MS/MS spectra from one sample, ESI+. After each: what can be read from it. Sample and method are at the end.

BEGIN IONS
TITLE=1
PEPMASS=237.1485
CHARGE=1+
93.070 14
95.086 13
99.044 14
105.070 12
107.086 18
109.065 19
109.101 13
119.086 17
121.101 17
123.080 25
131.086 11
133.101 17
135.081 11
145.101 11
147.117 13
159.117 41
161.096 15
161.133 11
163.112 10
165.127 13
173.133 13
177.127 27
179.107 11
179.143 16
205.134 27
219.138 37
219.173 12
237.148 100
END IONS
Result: C14H21O3+; most likely C14H20O3 as [M+H]+. No structure assigned. Eluted at 402 s.
Peaks:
237.148 precursor
219.138 C14H19O2+ (loss of H2O)
179.143 C12H19O+ (loss of C2H2O2)
179.107 C11H15O2+ (loss of C3H6O)
177.127 C12H17O+ (loss of C2H4O2)
173.133 C13H17+ (loss of CH2O2 + H2O)
165.127 C11H17O+ (loss of C3H4O2)
163.112 C11H15O+ (loss of C3H6O2)
161.133 C12H17+ (loss of C2H4O3)
161.096 C11H13O+ (loss of C3H8O2)
159.117 C12H15+ (loss of C2H6O3)
147.117 C11H15+ (loss of C3H6O3)
145.101 C11H13+ (loss of C3H8O3)
135.081 C9H11O+ (loss of C5H10O2)
133.101 C10H13+ (loss of C4H8O3)
131.086 C10H11+ (loss of C4H10O3)
123.080 C8H11O+ (loss of C6H10O2)
119.086 C9H11+ (loss of C5H10O3)
109.101 C8H13+ (loss of C6H8O3)
109.065 C7H9O+ (loss of C7H12O2)
107.086 C8H11+ (loss of C6H10O3)
105.070 C8H9+ (loss of C6H12O3)
99.044 C5H7O2+ (loss of C9H14O)
95.086 C7H11+ (loss of C7H10O3)
93.070 C7H9+ (loss of C7H12O3)

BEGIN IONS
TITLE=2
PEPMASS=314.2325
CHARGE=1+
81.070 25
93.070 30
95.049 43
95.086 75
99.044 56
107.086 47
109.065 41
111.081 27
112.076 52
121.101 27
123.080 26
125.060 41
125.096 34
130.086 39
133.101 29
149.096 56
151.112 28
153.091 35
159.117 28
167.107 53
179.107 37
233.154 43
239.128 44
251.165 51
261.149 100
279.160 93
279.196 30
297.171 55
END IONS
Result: Ion formula probably C17H32NO4+. Eluted at 422 s.
Peaks:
279.196 C17H27O3+ (loss of H2O + NH3)
251.165 C15H23O3+ (loss of C2H9NO)
233.154 C15H21O2+ (loss of C2H11NO2)
167.107 C10H15O2+ (loss of C7H17NO2)
159.117 C12H15+ (loss of C5H17NO4)
153.091 C9H13O2+ (loss of C8H19NO2)
151.112 C10H15O+ (loss of C7H17NO3)
149.096 C10H13O+ (loss of C7H19NO3)
133.101 C10H13+ (loss of C7H19NO4)
125.096 C8H13O+ (loss of C9H19NO3)
125.060 C7H9O2+ (loss of C10H23NO2)
123.080 C8H11O+ (loss of C9H21NO3)
111.081 C7H11O+
109.065 C7H9O+
107.086 C8H11+
99.044 C5H7O2+
95.086 C7H11+
95.049 C6H7O+
93.070 C7H9+
81.070 C6H9+

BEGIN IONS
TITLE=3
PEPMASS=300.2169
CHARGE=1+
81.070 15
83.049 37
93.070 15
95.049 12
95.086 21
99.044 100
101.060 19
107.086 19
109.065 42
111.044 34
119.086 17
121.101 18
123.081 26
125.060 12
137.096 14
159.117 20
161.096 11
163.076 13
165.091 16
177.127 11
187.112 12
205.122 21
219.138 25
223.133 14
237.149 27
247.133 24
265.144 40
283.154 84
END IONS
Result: Ion formula probably C16H30NO4+. This scan alone may not settle the call. Eluted at 426 s.
Peaks:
237.149 C14H21O3+ (loss of C2H9NO)
223.133 C13H19O3+ (loss of C3H11NO)
219.138 C14H19O2+ (loss of C2H11NO2)
205.122 C13H17O2+ (loss of C3H13NO2)
187.112 C13H15O+ (loss of C3H15NO3)
165.091 C10H13O2+ (loss of C6H17NO2)
163.076 C10H11O2+ (loss of C6H19NO2)
161.096 C11H13O+ (loss of C5H17NO3)
159.117 C12H15+ (loss of C4H15NO4)
137.096 C9H13O+ (loss of C7H17NO3)
125.060 C7H9O2+ (loss of C9H21NO2)
123.081 C8H11O+ (loss of C8H19NO3)
119.086 C9H11+ (loss of C7H19NO4)
111.044 C6H7O2+ (loss of C10H23NO2)
109.065 C7H9O+ (loss of C9H21NO3)
107.086 C8H11+ (loss of C8H19NO4)
101.060 C5H9O2+ (loss of C11H21NO2)
99.044 C5H7O2+
95.086 C7H11+
95.049 C6H7O+
93.070 C7H9+
83.049 C5H7O+
81.070 C6H9+

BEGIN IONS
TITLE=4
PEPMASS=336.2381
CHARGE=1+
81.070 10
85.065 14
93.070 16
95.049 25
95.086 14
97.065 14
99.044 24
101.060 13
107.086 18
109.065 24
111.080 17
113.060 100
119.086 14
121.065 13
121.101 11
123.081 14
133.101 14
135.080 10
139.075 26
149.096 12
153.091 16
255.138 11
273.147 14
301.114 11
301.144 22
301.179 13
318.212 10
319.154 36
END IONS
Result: C16H34NO6+; most likely C16H30O6 as [M+NH4]+. No structure assigned. This scan alone may not settle the call. Eluted at 428 s.
Peaks:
153.091 C9H13O2+ (loss of C7H21NO4)
149.096 C10H13O+ (loss of C6H21NO5)
139.075 C8H11O2+ (loss of C8H23NO4)
135.080 C9H11O+
133.101 C10H13+
123.081 C8H11O+
121.065 C8H9O+
119.086 C9H11+
113.060 C6H9O2+
111.080 C7H11O+
109.065 C7H9O+
107.086 C8H11+
101.060 C5H9O2+
99.044 C5H7O2+
97.065 C6H9O+
95.086 C7H11+
95.049 C6H7O+
93.070 C7H9+
85.065 C5H9O+
81.070 C6H9+

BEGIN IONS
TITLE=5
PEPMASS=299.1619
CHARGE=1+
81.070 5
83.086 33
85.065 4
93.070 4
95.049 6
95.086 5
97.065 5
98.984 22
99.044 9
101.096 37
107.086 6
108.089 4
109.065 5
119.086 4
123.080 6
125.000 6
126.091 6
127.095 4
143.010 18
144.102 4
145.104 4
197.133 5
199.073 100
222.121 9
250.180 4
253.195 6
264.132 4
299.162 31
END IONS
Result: [M+H]+ of C12H27O6P; best candidate, uncertain: Bis(2-butoxyethyl) hydrogen phosphate, CCCCOCCOP(=O)(O)OCCOCCCC. Likely class: Organic phosphoric acids and derivatives. Eluted at 399 s.
Structure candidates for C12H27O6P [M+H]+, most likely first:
Bis(2-butoxyethyl) hydrogen phosphate, CCCCOCCOP(=O)(O)OCCOCCCC: 58%
not listed: 42%
Peaks:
299.162 precursor
199.073 C6H16O5P+ (loss of C6H12O)
143.010 C2H8O5P+ (loss of C10H20O)
125.000 C2H6O4P+ (loss of C10H22O2)
123.080 C8H11O+ (loss of C4H17O5P)
119.086 C9H11+ (loss of C3H17O6P)
109.065 C7H9O+ (loss of C5H19O5P)
107.086 C8H11+ (loss of C4H17O6P)
101.096 C6H13O+ (loss of C6H15O5P)
99.044 C5H7O2+
98.984 H4O4P+
97.065 C6H9O+
95.086 C7H11+
95.049 C6H7O+
93.070 C7H9+
83.086 C6H11+
81.070 C6H9+

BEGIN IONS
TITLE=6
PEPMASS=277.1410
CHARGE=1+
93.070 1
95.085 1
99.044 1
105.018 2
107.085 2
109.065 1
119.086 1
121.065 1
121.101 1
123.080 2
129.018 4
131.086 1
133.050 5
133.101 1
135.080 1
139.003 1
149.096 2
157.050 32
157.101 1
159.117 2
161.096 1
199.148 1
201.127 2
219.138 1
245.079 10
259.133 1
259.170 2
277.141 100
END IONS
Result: C14H22NaO4+; most likely C14H22O4 as [M+Na]+. No structure assigned. Eluted at 426 s.
Peaks:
277.141 precursor
201.127 C14H17O+ (loss of H5NaO3)
161.096 C11H13O+ (loss of C3H9NaO3)
159.117 C12H15+ (loss of C2H7NaO4)
157.050 C7H9O4+ (loss of C7H13Na)
149.096 C10H13O+ (loss of C4H9NaO3)
135.080 C9H11O+ (loss of C5H11NaO3)
133.050 C5H9O4+ (loss of C9H13Na)
129.018 C5H5O4+ (loss of C9H17Na)
123.080 C8H11O+ (loss of C6H11NaO3)
119.086 C9H11+ (loss of C5H11NaO4)
107.085 C8H11+ (loss of C6H11NaO4)
105.018 C3H5O4+ (loss of C11H17Na)
93.070 C7H9+ (loss of C7H13NaO4)

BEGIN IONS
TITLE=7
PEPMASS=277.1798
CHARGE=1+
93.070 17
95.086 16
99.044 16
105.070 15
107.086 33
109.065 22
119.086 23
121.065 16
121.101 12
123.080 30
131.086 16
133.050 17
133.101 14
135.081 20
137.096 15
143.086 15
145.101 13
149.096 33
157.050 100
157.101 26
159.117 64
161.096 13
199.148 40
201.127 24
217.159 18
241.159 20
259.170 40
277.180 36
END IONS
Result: Ion formula C17H25O3+; adduct and structure open. Eluted at 430 s.
Peaks:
277.180 precursor
259.170 C17H23O2+ (loss of H2O)
241.159 C17H21O+ (loss of 2 H2O)
217.159 C15H21O+ (loss of C2H4O2)
201.127 C14H17O+ (loss of C3H8O2)
199.148 C15H19+ (loss of C2H6O3)
161.096 C11H13O+ (loss of C6H12O2)
159.117 C12H15+ (loss of C5H10O3)
157.101 C12H13+ (loss of C5H12O3)
149.096 C10H13O+ (loss of C7H12O2)
145.101 C11H13+ (loss of C6H12O3)
143.086 C11H11+ (loss of C6H14O3)
137.096 C9H13O+ (loss of C8H12O2)
135.081 C9H11O+ (loss of C8H14O2)
133.101 C10H13+ (loss of C7H12O3)
131.086 C10H11+ (loss of C7H14O3)
123.080 C8H11O+ (loss of C9H14O2)
121.065 C8H9O+ (loss of C9H16O2)
119.086 C9H11+ (loss of C8H14O3)
109.065 C7H9O+ (loss of C10H16O2)
107.086 C8H11+ (loss of C9H14O3)
105.070 C8H9+ (loss of C9H16O3)
99.044 C5H7O2+ (loss of C12H18O)
95.086 C7H11+ (loss of C10H14O3)
93.070 C7H9+ (loss of C10H16O3)

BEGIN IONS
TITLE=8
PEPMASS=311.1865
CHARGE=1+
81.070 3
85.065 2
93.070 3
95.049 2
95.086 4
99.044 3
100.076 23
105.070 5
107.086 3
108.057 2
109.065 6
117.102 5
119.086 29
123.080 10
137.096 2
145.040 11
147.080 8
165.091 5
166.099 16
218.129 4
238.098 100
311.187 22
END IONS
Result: Ion formula probably C17H27O5+. This scan alone may not settle the call. Much of the strong signal is not assigned to this ion. Eluted at 409 s.

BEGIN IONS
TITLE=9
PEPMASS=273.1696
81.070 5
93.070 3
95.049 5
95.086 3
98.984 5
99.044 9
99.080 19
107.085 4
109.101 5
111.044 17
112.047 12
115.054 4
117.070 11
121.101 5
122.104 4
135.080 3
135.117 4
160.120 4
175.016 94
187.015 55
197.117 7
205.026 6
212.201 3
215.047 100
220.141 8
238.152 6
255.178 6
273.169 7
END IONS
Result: Ion formula C14H25O5+; adduct and structure open. Another ion of the same compound would help confirm this. Much of the strong signal is not assigned to this ion. Eluted at 427 s.

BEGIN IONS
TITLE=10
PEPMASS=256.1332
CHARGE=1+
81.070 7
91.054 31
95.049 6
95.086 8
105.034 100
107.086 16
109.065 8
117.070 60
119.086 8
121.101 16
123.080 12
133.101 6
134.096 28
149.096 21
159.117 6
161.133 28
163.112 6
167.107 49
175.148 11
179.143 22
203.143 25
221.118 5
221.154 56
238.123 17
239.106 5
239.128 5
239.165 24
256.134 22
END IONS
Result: [M+H]+ of C16H17NO2; probably N-Benzoyl-L-phenylalaninol, O=C(NC(CO)Cc1ccccc1)c1ccccc1 or a near isomer. Eluted at 416 s.
Structure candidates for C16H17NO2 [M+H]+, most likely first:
N-Benzoyl-L-phenylalaninol, O=C(NC(CO)Cc1ccccc1)c1ccccc1: 22%
not listed: 78%
Peaks:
256.134 precursor
239.106 C16H15O2+ (loss of NH3)
238.123 C16H16NO+ (loss of H2O)
167.107 C10H15O2+ (loss of C6H3N)
163.112 C11H15O+ (loss of C5H3NO)
159.117 C12H15+ (loss of C4H3NO2)
149.096 C10H13O+ (loss of C6H5NO)
134.096 C9H12N+ (loss of C7H6O2)
133.101 C10H13+ (loss of C6H5NO2)
123.080 C8H11O+ (loss of C8H7NO)
119.086 C9H11+ (loss of C7H7NO2)
117.070 C9H9+ (loss of C7H9NO2)
109.065 C7H9O+ (loss of C9H9NO)
107.086 C8H11+ (loss of C8H7NO2)
105.034 C7H5O+ (loss of C9H13NO)
95.086 C7H11+ (loss of C9H7NO2)
95.049 C6H7O+ (loss of C10H11NO)
91.054 C7H7+ (loss of C9H11NO2)
81.070 C6H9+ (loss of C10H9NO2)

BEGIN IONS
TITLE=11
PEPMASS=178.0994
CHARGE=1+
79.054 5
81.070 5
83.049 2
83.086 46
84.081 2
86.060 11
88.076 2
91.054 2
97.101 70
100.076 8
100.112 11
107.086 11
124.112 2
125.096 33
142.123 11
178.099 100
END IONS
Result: [M+H]+ of C8H16ClNO; best candidate, uncertain: 8-chlorooctanamide, NC(=O)CCCCCCCCl. Likely class: Fatty Acyls. Eluted at 403 s.
Structure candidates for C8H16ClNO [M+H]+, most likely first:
8-chlorooctanamide, NC(=O)CCCCCCCCl: 64%
not listed: 36%
Peaks:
178.099 precursor
142.123 C8H16NO+ (loss of HCl)
100.112 C6H14N+ (loss of C2H3ClO)
100.076 C5H10NO+ (loss of C3H7Cl)
97.101 C7H13+ (loss of CH4ClNO)
86.060 C4H8NO+ (loss of C4H9Cl)
83.086 C6H11+ (loss of C2H6ClNO)
81.070 C6H9+ (loss of C2H8ClNO)
79.054 C6H7+ (loss of C2H10ClNO)

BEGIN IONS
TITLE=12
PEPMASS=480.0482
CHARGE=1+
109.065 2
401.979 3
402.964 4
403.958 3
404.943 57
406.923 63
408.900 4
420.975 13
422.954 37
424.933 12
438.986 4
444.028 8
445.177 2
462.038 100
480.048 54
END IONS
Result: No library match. No formula scored well. Mass differences fit H2O to 462.038, C3H9N to 420.975. Eluted at 406 s.

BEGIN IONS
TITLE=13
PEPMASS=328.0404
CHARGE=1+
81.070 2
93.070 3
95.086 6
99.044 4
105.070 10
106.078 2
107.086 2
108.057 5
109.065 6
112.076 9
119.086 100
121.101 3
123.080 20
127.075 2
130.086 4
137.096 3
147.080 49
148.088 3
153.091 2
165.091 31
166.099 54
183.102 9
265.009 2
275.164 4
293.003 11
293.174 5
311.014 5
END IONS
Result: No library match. Ranked ion formulas (unconfirmed): C14H15ClNO4S+ 0.37. Mass differences fit H2O + NH3 to 293.003. Low-mass fragments fit 123.080 C8H11O+, 119.086 C9H11+, 112.076 C6H10NO+, 109.065 C7H9O+, 105.070 C8H9+, 95.086 C7H11+. Eluted at 420 s.

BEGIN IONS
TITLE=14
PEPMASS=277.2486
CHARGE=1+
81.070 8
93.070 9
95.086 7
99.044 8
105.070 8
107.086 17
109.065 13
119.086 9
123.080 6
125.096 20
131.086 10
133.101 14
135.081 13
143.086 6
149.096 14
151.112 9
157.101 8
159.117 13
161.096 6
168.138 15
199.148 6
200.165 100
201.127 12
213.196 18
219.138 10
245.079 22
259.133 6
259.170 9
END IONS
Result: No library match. Ranked ion formulas (unconfirmed): C14H33N2O3+ 0.19. Eluted at 411 s.

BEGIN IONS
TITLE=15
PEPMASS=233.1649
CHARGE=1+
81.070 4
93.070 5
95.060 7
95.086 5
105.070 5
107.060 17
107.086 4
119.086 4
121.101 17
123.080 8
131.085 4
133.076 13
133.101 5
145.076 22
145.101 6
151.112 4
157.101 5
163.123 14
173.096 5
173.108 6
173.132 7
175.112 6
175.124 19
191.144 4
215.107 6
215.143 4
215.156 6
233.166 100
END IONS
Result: Ion formula probably C14H21N2O+. Eluted at 410 s.
Peaks:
233.166 precursor
191.144 C13H19O+ (loss of CH2N2)
175.124 C11H15N2+ (loss of C3H6O)
175.112 C12H15O+ (loss of C2H6N2)
173.132 C13H17+ (loss of CH4N2O)
173.108 C11H13N2+ (loss of C3H8O)
173.096 C12H13O+ (loss of C2H8N2)
163.123 C10H15N2+ (loss of C4H6O)
157.101 C12H13+ (loss of C2H8N2O)
151.112 C10H15O+ (loss of C4H6N2)
145.101 C11H13+ (loss of C3H8N2O)
145.076 C9H9N2+ (loss of C5H12O)
133.101 C10H13+ (loss of C4H8N2O)
133.076 C8H9N2+ (loss of C6H12O)
131.085 C10H11+ (loss of C4H10N2O)
123.080 C8H11O+ (loss of C6H10N2)
119.086 C9H11+ (loss of C5H10N2O)
107.086 C8H11+ (loss of C6H10N2O)
107.060 C6H7N2+ (loss of C8H14O)
105.070 C8H9+ (loss of C6H12N2O)
95.086 C7H11+ (loss of C7H10N2O)
95.060 C5H7N2+ (loss of C9H14O)
93.070 C7H9+ (loss of C7H12N2O)
81.070 C6H9+ (loss of C8H12N2O)

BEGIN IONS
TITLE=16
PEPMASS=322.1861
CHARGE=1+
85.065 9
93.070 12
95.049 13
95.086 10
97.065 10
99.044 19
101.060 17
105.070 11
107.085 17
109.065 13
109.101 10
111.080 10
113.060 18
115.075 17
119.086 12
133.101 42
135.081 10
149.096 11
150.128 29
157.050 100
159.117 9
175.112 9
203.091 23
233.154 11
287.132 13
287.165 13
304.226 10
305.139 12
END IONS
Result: Ion formula C14H28NO7+; adduct and structure open. This scan alone may not settle the call. Eluted at 421 s.
Peaks:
203.091 C9H15O5+ (loss of C5H13NO2)
175.112 C12H15O+ (loss of C2H13NO6)
159.117 C12H15+ (loss of C2H13NO7)
157.050 C7H9O4+ (loss of C7H19NO3)
150.128 C10H16N+ (loss of C4H12O7)
149.096 C10H13O+ (loss of C4H15NO6)
135.081 C9H11O+ (loss of C5H17NO6)
133.101 C10H13+ (loss of C4H15NO7)
119.086 C9H11+
115.075 C6H11O2+
113.060 C6H9O2+
111.080 C7H11O+
109.101 C8H13+
109.065 C7H9O+
107.085 C8H11+
105.070 C8H9+
101.060 C5H9O2+
99.044 C5H7O2+
97.065 C6H9O+
95.086 C7H11+
95.049 C6H7O+
93.070 C7H9+
85.065 C5H9O+

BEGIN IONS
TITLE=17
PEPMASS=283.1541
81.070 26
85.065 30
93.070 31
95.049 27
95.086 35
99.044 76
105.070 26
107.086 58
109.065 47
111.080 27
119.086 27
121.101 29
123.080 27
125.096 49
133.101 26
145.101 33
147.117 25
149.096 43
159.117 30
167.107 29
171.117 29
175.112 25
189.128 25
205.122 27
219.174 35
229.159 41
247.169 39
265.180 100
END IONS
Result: C15H23O5+; most likely C15H22O5 as [M+H]+. No structure assigned. Eluted at 398 s.
Peaks:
205.122 C13H17O2+ (loss of C2H6O3)
189.128 C13H17O+ (loss of C2H6O4)
175.112 C12H15O+ (loss of C3H8O4)
171.117 C13H15+ (loss of C2H8O5)
167.107 C10H15O2+ (loss of C5H8O3)
159.117 C12H15+ (loss of C3H8O5)
149.096 C10H13O+ (loss of C5H10O4)
147.117 C11H15+ (loss of C4H8O5)
145.101 C11H13+ (loss of C4H10O5)
133.101 C10H13+ (loss of C5H10O5)
125.096 C8H13O+ (loss of C7H10O4)
123.080 C8H11O+ (loss of C7H12O4)
119.086 C9H11+ (loss of C6H12O5)
111.080 C7H11O+ (loss of C8H12O4)
109.065 C7H9O+ (loss of C8H14O4)
107.086 C8H11+ (loss of C7H12O5)
105.070 C8H9+ (loss of C7H14O5)
99.044 C5H7O2+ (loss of C10H16O3)
95.086 C7H11+ (loss of C8H12O5)
95.049 C6H7O+ (loss of C9H16O4)
93.070 C7H9+ (loss of C8H14O5)
85.065 C5H9O+ (loss of C10H14O4)
81.070 C6H9+

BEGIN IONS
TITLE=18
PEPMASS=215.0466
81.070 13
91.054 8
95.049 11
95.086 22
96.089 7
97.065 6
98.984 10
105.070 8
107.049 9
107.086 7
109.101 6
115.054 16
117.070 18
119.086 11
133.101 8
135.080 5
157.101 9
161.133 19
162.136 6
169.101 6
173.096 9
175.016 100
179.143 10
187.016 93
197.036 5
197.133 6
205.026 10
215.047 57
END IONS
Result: C9H12O4P+; most likely C9H11O4P as [M+H]+. No structure assigned. Eluted at 432 s.
Peaks:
215.047 precursor
197.036 C9H10O3P+ (loss of H2O)
187.016 C7H8O4P+ (loss of C2H4)
175.016 C6H8O4P+ (loss of C3H4)
135.080 C9H11O+ (loss of HPO3)
119.086 C9H11+ (loss of HO4P)
117.070 C9H9+ (loss of H3PO4)
115.054 C9H7+ (loss of H5O4P)
107.086 C8H11+ (loss of CHO4P)
107.049 C7H7O+ (loss of C2H5O3P)
105.070 C8H9+ (loss of CH3O4P)
98.984 H4O4P+ (loss of C9H8)
97.065 C6H9O+ (loss of C3H3O3P)
95.086 C7H11+ (loss of C2HO4P)
95.049 C6H7O+ (loss of C3H5O3P)
91.054 C7H7+ (loss of C2H5O4P)
81.070 C6H9+ (loss of C3H3O4P)

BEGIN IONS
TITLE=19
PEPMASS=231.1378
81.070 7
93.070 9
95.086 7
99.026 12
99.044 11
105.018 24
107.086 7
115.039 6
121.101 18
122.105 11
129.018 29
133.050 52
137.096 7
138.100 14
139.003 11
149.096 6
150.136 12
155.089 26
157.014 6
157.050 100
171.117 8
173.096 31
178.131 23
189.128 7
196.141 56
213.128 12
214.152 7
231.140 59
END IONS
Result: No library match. No formula scored well. Mass differences fit H2O to 213.128. Low-mass fragments fit 171.117 C13H15+, 149.096 C10H13O+, 137.096 C9H13O+, 107.086 C8H11+, 99.044 C5H7O2+, 95.086 C7H11+, 93.070 C7H9+, 81.070 C6H9+. Eluted at 416 s.

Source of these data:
Source given for the study: environmental samples
Instrument: Q Exactive
Study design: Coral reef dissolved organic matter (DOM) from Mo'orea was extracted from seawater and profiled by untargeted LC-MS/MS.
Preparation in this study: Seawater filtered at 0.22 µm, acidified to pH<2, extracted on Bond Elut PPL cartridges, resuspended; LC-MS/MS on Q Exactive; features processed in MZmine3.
Method: Q Exactive LC-MS/MS, PPL extract
Setting: coral reef, Mo'orea
Material: seawater DOM (PPL extract)
Study: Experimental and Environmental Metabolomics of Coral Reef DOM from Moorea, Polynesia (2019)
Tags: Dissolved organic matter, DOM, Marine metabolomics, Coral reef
